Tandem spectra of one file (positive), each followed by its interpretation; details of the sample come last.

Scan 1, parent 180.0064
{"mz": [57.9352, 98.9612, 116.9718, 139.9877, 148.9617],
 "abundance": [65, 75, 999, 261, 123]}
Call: Likely inorganic or metal-containing ion. tR 712 s.

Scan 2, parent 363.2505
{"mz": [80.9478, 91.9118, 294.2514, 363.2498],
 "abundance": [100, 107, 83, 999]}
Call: Ion formula probably C20H36NaO4+. tR 329 s.

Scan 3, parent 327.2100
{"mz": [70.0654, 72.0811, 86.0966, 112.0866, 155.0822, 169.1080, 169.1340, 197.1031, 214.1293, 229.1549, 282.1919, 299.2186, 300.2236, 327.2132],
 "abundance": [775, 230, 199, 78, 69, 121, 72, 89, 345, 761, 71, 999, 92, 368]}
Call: By mass alone: 169.1340 C9H17N2O+, 112.0866 C5H10N3+, 86.0966 C5H12N+, 72.0811 C4H10N+, 70.0654 C4H8N+. Formula: undetermined. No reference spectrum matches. tR 140 s.

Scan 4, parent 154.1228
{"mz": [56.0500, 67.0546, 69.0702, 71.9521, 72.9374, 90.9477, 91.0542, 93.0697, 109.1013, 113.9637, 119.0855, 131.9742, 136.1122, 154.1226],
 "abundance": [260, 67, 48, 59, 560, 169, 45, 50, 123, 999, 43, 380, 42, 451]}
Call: Ion formula C9H16NO+; adduct and structure open. Much of the strong signal is not assigned to this ion. tR 158 s.

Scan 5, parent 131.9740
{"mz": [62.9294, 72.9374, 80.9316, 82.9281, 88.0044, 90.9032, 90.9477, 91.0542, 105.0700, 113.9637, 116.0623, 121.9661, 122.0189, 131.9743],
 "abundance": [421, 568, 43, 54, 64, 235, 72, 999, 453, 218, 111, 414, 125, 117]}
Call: Likely iron adduct ion: FeC2H6NO2+. A better scan would help confirm this. tR 344 s.

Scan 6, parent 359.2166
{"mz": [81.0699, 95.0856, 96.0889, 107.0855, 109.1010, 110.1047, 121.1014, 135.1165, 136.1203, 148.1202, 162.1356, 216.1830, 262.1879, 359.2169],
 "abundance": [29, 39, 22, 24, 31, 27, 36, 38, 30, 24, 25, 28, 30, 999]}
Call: By mass alone: 135.1165 C10H15+, 121.1014 C9H13+, 109.1010 C8H13+, 107.0855 C8H11+, 95.0856 C7H11+, 81.0699 C6H9+. Candidate ion formulas, none certain: C17H31N2O6+ (81% of fragment height). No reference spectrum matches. tR 319 s.

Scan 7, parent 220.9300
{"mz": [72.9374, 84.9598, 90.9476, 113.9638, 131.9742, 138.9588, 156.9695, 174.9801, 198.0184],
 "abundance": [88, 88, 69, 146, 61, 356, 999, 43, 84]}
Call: Likely inorganic or metal-containing ion. tR 718 s.

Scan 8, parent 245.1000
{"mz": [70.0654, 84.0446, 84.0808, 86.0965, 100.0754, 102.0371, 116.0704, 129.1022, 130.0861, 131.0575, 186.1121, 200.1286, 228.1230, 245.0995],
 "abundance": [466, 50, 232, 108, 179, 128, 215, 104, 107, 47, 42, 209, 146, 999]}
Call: By mass alone: 129.1022 C6H13N2O+, 116.0704 C5H10NO2+, 100.0754 C5H10NO+, 86.0965 C5H12N+, 84.0808 C5H10N+, 84.0446 C4H6NO+, 70.0654 C4H8N+. Formula: undetermined. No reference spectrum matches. tR 29 s.

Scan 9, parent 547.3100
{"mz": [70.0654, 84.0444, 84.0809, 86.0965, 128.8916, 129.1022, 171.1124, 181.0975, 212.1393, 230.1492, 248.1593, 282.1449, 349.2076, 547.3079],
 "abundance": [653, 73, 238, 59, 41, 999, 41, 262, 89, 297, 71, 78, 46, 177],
 "annotation": ["C4H8N+", "C4H6NO+", "C5H10N+", "C5H12N+", "", "C6H13N2O+", "C8H15N2O2+", "C9H13N2O2+", "C10H18N3O2+", "C10H20N3O3+", "", "C13H20N3O4+", "C14H29N4O6+", "C23H43N6O9+ (precursor)"]}
Call: Ion formula probably C23H43N6O9+. tR 135 s.

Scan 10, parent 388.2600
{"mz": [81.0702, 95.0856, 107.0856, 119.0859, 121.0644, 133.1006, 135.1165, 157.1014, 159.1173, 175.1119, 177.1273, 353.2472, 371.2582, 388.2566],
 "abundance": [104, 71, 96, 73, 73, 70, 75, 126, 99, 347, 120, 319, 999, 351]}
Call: By mass alone: 159.1173 C12H15+, 157.1014 C12H13+, 135.1165 C10H15+, 133.1006 C10H13+, 119.0859 C9H11+, 107.0856 C8H11+, 95.0856 C7H11+, 81.0702 C6H9+. Candidate ion formulas, none certain: C20H39NO4P+ (93% of fragment height). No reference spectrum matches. tR 292 s.

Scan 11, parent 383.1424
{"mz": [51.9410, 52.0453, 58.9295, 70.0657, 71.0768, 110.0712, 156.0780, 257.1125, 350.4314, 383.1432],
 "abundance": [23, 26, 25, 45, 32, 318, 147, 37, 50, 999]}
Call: By mass alone: 110.0712 C5H8N3+, 70.0657 C4H8N+. Formula: undetermined. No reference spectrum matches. tR 24 s.

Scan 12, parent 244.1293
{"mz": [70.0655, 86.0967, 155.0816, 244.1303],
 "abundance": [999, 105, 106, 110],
 "annotation": ["C4H8N+", "C5H12N+", "C7H11N2O2+ loss of C3H7NO2", "C10H18N3O4+ (precursor)"]}
Call: [M+H]+ of C10H17N3O4; a weak lead is Pro-Gly-Ala, CC(NC(=O)CNC(=O)C1CCCN1)C(=O)O or something close to it. Likely class: Carboxylic acids and derivatives. tR 184 s.
Ranked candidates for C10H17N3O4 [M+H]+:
Pro-Gly-Ala, CC(NC(=O)CNC(=O)C1CCCN1)C(=O)O 28%
something else 72%

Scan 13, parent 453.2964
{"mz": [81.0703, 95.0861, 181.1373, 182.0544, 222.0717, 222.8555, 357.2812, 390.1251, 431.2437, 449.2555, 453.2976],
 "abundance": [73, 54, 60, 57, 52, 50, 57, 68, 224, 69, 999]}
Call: Ion formula C27H42NaO4+; adduct and structure open. Another ion of the same compound would help confirm this. tR 306 s.

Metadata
Species: Rattus norvegicus
Mass spectrometer: Q Exactive
This injection: method: C18 reverse phase, positive mode, Q Exactive; setting: site NY; material: cecum; extract: 50% MeOH
Title: CMI - SEED - Cecum Metabolomics
Keywords: rat, cecum, SEED, CMI
